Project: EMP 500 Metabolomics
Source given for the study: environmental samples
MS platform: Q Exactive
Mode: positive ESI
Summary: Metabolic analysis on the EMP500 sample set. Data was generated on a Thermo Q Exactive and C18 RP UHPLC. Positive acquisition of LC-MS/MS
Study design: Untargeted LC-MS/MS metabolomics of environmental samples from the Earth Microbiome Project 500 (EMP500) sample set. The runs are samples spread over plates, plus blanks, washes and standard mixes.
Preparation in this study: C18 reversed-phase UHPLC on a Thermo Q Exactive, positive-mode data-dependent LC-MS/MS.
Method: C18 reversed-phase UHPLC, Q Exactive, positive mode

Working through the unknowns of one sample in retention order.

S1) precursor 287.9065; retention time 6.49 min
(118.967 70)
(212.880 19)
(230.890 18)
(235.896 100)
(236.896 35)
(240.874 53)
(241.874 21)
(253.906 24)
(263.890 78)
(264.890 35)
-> Likely inorganic or metal-containing ion.

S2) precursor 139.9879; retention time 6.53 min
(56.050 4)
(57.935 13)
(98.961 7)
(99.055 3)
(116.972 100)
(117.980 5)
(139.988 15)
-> Likely inorganic or metal-containing ion. This scan alone may not settle the call.

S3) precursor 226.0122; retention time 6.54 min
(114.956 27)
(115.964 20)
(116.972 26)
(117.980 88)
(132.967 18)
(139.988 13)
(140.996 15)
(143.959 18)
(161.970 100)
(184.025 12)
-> Likely inorganic or metal-containing ion.

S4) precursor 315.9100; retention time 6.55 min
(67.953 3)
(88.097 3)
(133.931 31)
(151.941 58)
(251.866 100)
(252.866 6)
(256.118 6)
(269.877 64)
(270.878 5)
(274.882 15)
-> Likely inorganic or metal-containing ion.

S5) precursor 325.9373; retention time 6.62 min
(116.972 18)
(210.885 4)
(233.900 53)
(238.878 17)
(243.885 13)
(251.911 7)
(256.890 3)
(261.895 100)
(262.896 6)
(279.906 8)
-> Likely inorganic or metal-containing ion.

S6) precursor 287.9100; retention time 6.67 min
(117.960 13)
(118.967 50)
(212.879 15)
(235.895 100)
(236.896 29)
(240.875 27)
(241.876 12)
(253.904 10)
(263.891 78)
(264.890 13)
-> Likely inorganic or metal-containing ion.

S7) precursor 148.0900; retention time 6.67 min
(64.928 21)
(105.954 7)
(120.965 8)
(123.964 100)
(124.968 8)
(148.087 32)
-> Likely inorganic or metal-containing ion.

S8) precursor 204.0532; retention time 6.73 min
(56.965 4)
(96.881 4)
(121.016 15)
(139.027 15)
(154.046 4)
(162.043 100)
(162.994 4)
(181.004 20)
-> Ion C8H11KN3O+, likely [M+K]+ of C8H11N3O; structure open. Another ion of the same compound would help confirm this.
Peaks: 121.016 C4H6KN2+ loss of C4H5NO; 139.027 C4H8KN2O+ loss of C4H3N; 162.043 C6H9KN3+ loss of C2H2O

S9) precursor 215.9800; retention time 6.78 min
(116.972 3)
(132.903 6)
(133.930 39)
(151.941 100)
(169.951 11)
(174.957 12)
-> Likely inorganic or metal-containing ion.

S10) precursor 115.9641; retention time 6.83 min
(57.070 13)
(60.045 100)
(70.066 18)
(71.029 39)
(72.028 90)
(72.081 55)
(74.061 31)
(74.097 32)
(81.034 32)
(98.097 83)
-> No confident formula. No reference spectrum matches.

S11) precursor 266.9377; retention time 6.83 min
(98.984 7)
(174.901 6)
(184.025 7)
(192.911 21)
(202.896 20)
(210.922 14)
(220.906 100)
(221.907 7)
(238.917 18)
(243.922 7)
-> Likely inorganic or metal-containing ion.

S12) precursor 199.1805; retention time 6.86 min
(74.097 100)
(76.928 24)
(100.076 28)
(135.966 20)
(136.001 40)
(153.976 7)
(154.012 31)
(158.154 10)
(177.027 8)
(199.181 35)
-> Tentative composition C11H23N2O+. Class: Organic carbonic acids and derivatives.
Peaks: 74.097 C4H12N+; 100.076 C5H10NO+ loss of C6H13N; 158.154 C9H20NO+ loss of C2H3N; 199.181 C11H23N2O+ precursor
Ranked candidates for C11H22N2O [M+H]+: 3-cyclohexyl-1,1-diethylurea, CCN(CC)C(=O)NC1CCCCC1: 0.14; none of these: 0.86

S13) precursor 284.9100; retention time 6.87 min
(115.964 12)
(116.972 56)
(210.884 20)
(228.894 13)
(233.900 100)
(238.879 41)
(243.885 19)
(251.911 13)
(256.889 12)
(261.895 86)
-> Likely inorganic or metal-containing ion.

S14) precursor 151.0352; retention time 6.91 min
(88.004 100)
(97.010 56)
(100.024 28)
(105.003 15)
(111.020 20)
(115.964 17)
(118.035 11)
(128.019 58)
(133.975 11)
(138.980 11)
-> Likely magnesium adduct ion: MgC5H7N2O2+. This scan alone may not settle the call.

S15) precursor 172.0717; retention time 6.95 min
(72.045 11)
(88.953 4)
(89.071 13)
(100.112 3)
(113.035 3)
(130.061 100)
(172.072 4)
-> Ion C6H10N3O3+, likely [M+H]+ of C6H9N3O3; structure open.
Peaks: 72.045 C3H6NO+; 89.071 C3H9N2O+ loss of C3HNO2; 130.061 C4H8N3O2+ loss of C2H2O; 172.072 C6H10N3O3+ precursor
Ranked candidates for C6H9N3O3 [M+H]+: 1-[2-(nitromethylidene)imidazolidin-1-yl]ethanone, CC(=O)N1CCNC1=C[N+](=O)[O-]: 0.11; none of these: 0.89
